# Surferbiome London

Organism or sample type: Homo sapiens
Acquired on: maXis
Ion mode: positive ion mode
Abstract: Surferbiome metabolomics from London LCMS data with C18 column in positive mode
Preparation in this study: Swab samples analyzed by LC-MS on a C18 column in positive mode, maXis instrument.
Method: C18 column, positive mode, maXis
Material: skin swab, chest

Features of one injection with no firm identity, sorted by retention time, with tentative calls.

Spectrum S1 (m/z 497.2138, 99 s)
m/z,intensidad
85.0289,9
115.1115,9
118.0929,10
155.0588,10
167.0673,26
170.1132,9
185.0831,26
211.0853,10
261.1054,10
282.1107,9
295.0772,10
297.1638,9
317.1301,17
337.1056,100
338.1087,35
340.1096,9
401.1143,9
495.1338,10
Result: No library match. No confident formula. Small ions: 115.1115 C7H15O+, 85.0289 C4H5O2+.

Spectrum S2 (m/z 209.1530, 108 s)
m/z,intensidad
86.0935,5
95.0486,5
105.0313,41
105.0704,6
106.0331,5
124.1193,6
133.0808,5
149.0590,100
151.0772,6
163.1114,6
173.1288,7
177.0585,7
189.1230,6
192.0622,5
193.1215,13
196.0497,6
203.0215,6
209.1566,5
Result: Tentative composition C13H21O2+. This spectrum alone may not be enough to confirm it. Much of the strong signal is not assigned to this ion.

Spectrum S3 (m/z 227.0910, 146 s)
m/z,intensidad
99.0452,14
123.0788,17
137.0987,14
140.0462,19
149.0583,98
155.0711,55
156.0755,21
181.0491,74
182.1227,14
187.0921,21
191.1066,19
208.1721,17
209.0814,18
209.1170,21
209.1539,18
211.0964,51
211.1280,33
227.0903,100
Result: Tentative composition C11H15O5+.
